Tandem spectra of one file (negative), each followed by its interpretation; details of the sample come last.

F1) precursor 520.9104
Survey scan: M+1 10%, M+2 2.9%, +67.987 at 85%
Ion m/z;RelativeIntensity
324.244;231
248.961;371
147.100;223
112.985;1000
Likely inorganic or metal-containing ion. Estimated probability 0.65. It comes off at 150 s. CE 57.

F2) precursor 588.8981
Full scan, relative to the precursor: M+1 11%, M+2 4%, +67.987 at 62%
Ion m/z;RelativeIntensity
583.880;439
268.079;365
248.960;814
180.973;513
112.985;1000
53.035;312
Likely inorganic or metal-containing ion. Estimated probability 0.80. It comes off at 150 s. CE 57.

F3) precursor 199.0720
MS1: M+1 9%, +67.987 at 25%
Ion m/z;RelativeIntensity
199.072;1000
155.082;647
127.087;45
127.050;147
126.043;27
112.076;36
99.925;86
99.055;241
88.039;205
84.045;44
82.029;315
Likely 2-[[(2S)-5-oxopyrrolidine-2-carbonyl]amino]propanoic acid, CC(NC(=O)C1CCC(=O)N1)C(=O)O or a close isomer (C8H12N2O4, [M-H]-). Likely class: Carboxylic acids and derivatives. Estimated probability 0.73. It comes off at 151 s. CE 57.
Structure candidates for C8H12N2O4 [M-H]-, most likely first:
2-[[(2S)-5-oxopyrrolidine-2-carbonyl]amino]propanoic acid, CC(NC(=O)C1CCC(=O)N1)C(=O)O 73%
CC(NC1=NC(C(=O)O)CC1)C(=O)O 3%
none of these 24%
Fragment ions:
82.029 C4H4NO- (C4H7NO3 lost)
84.045 C4H6NO- (C4H5NO3 lost)
88.039 C3H6NO2- (C5H5NO2 lost)
99.055 C4H7N2O- (C4H4O3 lost)
112.076 C6H10NO- (C2HNO3 lost)
127.050 C5H7N2O2- (C3H4O2 lost)
127.087 C6H11N2O- (C2O3 lost)
155.082 C7H11N2O2- (CO2 lost)
199.072 C8H11N2O4- (precursor)

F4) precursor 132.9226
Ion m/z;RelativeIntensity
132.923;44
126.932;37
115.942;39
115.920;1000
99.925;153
Reads as iron adduct ion (FeCHO4-). Estimated probability 0.93. It comes off at 151 s. CE 57.

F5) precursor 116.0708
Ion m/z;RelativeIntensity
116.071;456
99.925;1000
Ion formula probably C5H10NO2-. This scan alone may not settle the call. The spectrum may be mixed. It comes off at 151 s. CE 57.

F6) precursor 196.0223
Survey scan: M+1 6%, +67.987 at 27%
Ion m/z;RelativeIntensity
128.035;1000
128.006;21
Likely formula C5H7NO3 ([M-H+HCOONa]-, ion C6H7NNaO5-). This ion alone may not settle the call. Estimated probability 0.73. It comes off at 152 s. CE 57.
Fragment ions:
128.035 C5H6NO3- (CHNaO2 lost)

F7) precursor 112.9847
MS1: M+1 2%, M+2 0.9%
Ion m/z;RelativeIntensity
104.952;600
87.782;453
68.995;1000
Ion formula C2F3O2-; adduct and structure open. This scan alone may not settle the call. Much of the strong signal is not assigned to this ion. It comes off at 152 s. CE 57.

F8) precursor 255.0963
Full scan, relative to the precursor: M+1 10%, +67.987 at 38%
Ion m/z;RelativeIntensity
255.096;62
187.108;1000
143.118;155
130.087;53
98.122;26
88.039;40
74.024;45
Likely formula C8H16N2O3 ([M-H+HCOONa]-, ion C9H16N2NaO5-). Likely class: Carboxylic acids and derivatives. This ion alone may not settle the call. Estimated probability 0.85. It comes off at 152 s. CE 57.
Fragment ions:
74.024 C2H4NO2- (C7H12NNaO3 lost)
130.087 C6H12NO2- (C3H4NNaO3 lost)
143.118 C7H15N2O- (C2HNaO4 lost)
187.108 C8H15N2O3- (CHNaO2 lost)
255.096 C9H16N2NaO5- (precursor)

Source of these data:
MS platform: Thermo Q Exactive HF hybrid Orbitrap
Treatment: Tolterodinetartrate
Material: bacterial growth medium
Medium: Brain Heart Infusion
Dose: 20 µM
Run type: medium control
Title: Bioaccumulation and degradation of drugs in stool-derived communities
